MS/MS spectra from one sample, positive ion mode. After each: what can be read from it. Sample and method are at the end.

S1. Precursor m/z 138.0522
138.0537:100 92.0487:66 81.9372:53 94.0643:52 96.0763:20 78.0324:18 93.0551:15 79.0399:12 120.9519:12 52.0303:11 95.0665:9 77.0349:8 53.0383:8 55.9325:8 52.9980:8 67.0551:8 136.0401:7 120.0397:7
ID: Precursor loses C2H4O2 to 78.0324. By mass alone: 67.0551 C5H7+. Elutes at 0.1 min.

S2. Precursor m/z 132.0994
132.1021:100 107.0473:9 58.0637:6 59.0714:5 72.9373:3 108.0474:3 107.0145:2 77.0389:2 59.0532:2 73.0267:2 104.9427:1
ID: Precursor loses C3H9N to 73.0267. By mass alone: 73.0267 C3H5O2+, 58.0637 C3H8N+. Elutes at 0.2 min.

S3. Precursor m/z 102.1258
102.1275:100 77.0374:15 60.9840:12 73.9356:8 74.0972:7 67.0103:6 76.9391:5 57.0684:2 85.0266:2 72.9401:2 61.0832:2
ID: Precursor loses C2H7N to 57.0684. By mass alone: 57.0684 C4H9+. Elutes at 0.4 min.

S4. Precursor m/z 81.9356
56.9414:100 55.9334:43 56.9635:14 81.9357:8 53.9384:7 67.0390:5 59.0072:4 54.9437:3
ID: Reads as inorganic or metal-containing ion. Elutes at 0.4 min.

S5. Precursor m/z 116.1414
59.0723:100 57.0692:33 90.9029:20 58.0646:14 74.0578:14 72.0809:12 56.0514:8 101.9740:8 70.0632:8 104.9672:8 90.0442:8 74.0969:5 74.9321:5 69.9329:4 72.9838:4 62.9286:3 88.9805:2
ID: Precursor loses C3H9N to 57.0692. By mass alone: 58.0646 C3H8N+, 57.0692 C4H9+. Elutes at 0.4 min.

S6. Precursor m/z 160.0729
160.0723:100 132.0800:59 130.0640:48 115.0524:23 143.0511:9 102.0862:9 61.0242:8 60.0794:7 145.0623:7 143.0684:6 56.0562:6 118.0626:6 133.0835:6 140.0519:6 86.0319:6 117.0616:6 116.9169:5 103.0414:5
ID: Tentative composition C8H11NNaO+. A better scan would help confirm this. Elutes at 0.5 min.

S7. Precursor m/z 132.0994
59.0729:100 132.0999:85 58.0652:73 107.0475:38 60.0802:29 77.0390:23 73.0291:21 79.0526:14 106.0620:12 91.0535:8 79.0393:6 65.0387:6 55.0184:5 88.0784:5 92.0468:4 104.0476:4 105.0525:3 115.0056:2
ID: By mass alone: 60.0802 C3H10N+, 58.0652 C3H8N+. Elutes at 0.7 min.

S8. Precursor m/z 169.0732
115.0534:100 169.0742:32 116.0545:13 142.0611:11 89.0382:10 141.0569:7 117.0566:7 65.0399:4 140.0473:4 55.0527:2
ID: [M+H]+ of C11H8N2; best candidate, uncertain: Norharman, c1ccc2c(c1)[nH]c1cnccc12. Elutes at 1.1 min.
Candidates for C11H8N2 [M+H]+, with the chance of each: Norharman, c1ccc2c(c1)[nH]c1cnccc12, p=0.58 | 5-Carboline, c1ccc2c(c1)[nH]c1ccncc12, p=0.05 | not listed, p=0.37
Assigned peaks: 169.0742 = precursor | 115.0534 = C9H7+ (C2H2N2 lost) | 89.0382 = C7H5+ (C4H4N2 lost)

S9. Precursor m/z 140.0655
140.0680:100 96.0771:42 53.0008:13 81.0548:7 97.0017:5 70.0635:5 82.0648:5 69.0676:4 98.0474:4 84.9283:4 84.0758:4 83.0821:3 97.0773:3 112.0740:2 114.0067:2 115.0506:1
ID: By mass alone: 70.0635 C4H8N+. Elutes at 1.3 min.

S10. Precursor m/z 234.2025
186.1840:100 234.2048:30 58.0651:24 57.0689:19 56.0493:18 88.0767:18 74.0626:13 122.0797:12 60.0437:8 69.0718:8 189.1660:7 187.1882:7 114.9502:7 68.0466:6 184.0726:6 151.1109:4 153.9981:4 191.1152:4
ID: No confident match or formula. Elutes at 1.4 min.

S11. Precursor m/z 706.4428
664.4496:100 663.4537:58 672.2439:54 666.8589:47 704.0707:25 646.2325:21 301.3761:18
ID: Tentative composition C39H64NO10+. A better scan would help confirm this. Elutes at 1.5 min.

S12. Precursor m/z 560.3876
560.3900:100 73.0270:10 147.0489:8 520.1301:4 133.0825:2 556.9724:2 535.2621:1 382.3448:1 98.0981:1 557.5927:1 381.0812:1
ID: Tentative composition C33H54NO6+. A better scan would help confirm this. Elutes at 1.5 min.

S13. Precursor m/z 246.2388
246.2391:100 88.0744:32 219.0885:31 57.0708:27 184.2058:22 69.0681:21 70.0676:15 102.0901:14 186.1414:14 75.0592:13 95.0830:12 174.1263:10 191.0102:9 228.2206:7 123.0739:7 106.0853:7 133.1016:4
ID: Unassigned. Elutes at 1.7 min.

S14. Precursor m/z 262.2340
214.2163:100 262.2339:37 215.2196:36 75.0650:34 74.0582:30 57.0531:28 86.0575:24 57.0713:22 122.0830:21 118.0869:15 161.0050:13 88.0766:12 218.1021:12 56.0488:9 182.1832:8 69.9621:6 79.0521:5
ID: Tentative composition C14H32NO3+. A better scan would help confirm this. Elutes at 1.7 min.
Assigned peaks: 262.2339 = precursor | 214.2163 = C13H28NO+ (CH4O2 lost) | 118.0869 = C5H12NO2+ (C9H20O lost) | 88.0766 = C4H10NO+ (C10H22O2 lost) | 74.0582 = C3H8NO+ (C11H24O2 lost) | 57.0713 = C4H9+ | 56.0488 = C3H6N+

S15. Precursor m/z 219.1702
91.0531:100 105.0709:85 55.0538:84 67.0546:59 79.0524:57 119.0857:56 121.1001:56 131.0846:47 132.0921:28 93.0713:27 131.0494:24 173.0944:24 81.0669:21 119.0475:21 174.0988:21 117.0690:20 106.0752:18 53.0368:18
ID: By mass alone: 67.0546 C5H7+, 55.0538 C4H7+. Elutes at 1.8 min.

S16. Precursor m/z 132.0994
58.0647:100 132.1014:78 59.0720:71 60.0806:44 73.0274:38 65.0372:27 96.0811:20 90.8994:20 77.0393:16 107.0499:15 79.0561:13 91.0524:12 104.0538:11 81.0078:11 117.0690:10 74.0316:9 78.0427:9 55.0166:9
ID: By mass alone: 73.0274 C3H5O2+, 60.0806 C3H10N+, 58.0647 C3H8N+. Elutes at 1.8 min.

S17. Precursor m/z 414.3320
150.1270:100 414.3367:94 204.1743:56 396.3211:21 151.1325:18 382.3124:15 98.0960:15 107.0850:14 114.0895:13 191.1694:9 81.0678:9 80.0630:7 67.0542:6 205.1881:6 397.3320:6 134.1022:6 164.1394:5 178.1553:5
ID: C27H44NO2+; most likely C27H43NO2 as [M+H]+. No structure assigned. Likely class: Steroids and steroid derivatives. Elutes at 2.0 min.
Candidates for C27H43NO2 [M+H]+, with the chance of each: CC1CCC2C(C)C3C(CC4C5CC=C6CC(O)CCC6(C)C5CCC43C)[N+]2([O-])C1 (in silico), p=0.10 | Rubijervine, CC1CCC2C(C)C3C(CC4C5CC=C6CC(O)CCC6(C)C5CC(O)C43C)N2C1, p=0.06 | not listed, p=0.84
Assigned peaks: 414.3367 = precursor | 396.3211 = C27H42NO+ (H2O lost) | 382.3124 = C26H40NO+ (CH4O lost) | 204.1743 = C14H22N+ | 150.1270 = C10H16N+ | 114.0895 = C6H12NO+ | 107.0850 = C8H11+ | 98.0960 = C6H12N+ | 67.0542 = C5H7+

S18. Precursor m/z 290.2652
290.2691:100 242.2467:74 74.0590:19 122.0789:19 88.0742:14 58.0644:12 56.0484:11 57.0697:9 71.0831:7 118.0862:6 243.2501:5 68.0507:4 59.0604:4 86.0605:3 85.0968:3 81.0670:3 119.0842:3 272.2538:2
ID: C16H36NO3+; most likely C16H35NO3 as [M+H]+. No structure assigned. Likely class: Organonitrogen compounds. Elutes at 2.0 min.
Candidates for C16H35NO3 [M+H]+, with the chance of each: N,N-bis(2-hydroxyethyl)dodecan-1-amine oxide, CCCCCCCCCCCC[N+]([O-])(CCO)CCO, p=0.49 | not listed, p=0.51
Assigned peaks: 290.2691 = precursor | 242.2467 = C15H32NO+ (CH4O2 lost) | 118.0862 = C5H12NO2+ (C11H24O lost) | 88.0742 = C4H10NO+ | 86.0605 = C4H8NO+ | 74.0590 = C3H8NO+ | 68.0507 = C4H6N+ | 58.0644 = C3H8N+ | 57.0697 = C4H9+ | 56.0484 = C3H6N+

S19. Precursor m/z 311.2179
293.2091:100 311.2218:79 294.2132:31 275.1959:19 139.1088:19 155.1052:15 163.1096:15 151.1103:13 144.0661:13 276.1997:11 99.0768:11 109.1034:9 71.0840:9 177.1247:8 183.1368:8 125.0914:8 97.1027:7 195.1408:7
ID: C18H31O4+; most likely C18H30O4 as [M+H]+. No structure assigned. A better scan would help confirm this. Elutes at 2.0 min.
Assigned peaks: 311.2218 = precursor | 293.2091 = C18H29O3+ (H2O lost) | 183.1368 = C11H19O2+ (C7H12O2 lost) | 163.1096 = C11H15O+ (C7H16O3 lost) | 155.1052 = C9H15O2+ (C9H16O2 lost) | 151.1103 = C10H15O+ (C8H16O3 lost) | 71.0840 = C5H11+

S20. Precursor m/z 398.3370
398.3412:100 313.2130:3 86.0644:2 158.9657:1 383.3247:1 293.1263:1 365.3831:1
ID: Tentative composition C27H44NO+. A better scan would help confirm this. Elutes at 2.0 min.

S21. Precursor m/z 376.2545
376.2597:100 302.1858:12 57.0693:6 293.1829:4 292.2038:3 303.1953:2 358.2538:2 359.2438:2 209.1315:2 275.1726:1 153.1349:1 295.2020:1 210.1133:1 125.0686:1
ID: [M+H]+ of C21H33N3O3, probably CC(C)(C)C(=O)Nc1cc(NC(=O)C(C)(C)C)cc(NC(=O)C(C)(C)C)c1. Likely class: Benzene and substituted derivatives. Elutes at 2.1 min.
Candidates for C21H33N3O3 [M+H]+, with the chance of each: CC(C)(C)C(=O)Nc1cc(NC(=O)C(C)(C)C)cc(NC(=O)C(C)(C)C)c1, p=0.71 | not listed, p=0.29
Assigned peaks: 376.2597 = precursor | 303.1953 = C19H27O3+ (C2H7N3 lost) | 302.1858 = C17H24N3O2+ (C4H10O lost) | 293.1829 = C16H25N2O3+ (C5H9N lost) | 275.1726 = C16H23N2O2+ (C5H11NO lost) | 210.1133 = C11H16NO3+ (C10H18N2 lost) | 57.0693 = C4H9+

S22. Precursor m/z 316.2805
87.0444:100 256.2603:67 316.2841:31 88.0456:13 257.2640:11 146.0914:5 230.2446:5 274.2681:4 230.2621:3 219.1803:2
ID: Tentative composition C18H38NO3+. Elutes at 2.1 min.
Assigned peaks: 316.2841 = precursor | 256.2603 = C16H34NO+ (C2H4O2 lost) | 87.0444 = C4H7O2+

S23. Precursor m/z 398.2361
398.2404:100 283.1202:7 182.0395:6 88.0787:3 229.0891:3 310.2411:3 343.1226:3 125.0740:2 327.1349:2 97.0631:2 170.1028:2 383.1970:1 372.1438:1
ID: Tentative composition C21H33N3NaO3+. Another ion of the same compound would help confirm this. Elutes at 2.1 min.

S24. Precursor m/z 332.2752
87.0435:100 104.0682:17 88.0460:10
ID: Tentative composition C18H38NO4+. Another ion of the same compound would help confirm this. Elutes at 2.2 min.
Assigned peaks: 87.0435 = C4H7O2+

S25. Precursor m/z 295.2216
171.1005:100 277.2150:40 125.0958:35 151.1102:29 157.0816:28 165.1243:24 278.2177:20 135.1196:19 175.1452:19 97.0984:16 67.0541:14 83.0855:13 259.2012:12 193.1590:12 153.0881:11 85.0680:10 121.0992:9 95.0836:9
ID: Precursor loses 2 H2O to 259.2012. By mass alone: 83.0855 C6H11+, 67.0541 C5H7+. Elutes at 2.2 min.

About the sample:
Organism: Antarctic bacteria
Acquired on: Agilent QTOF
Preparation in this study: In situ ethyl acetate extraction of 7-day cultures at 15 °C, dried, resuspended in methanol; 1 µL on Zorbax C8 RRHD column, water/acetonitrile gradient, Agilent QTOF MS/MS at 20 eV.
Treatment: sodium nitroprusside (SNP)
Project: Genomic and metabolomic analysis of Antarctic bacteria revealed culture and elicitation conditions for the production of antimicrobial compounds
Tags: Metabolome, Antarctic, Bacteria
MassIVE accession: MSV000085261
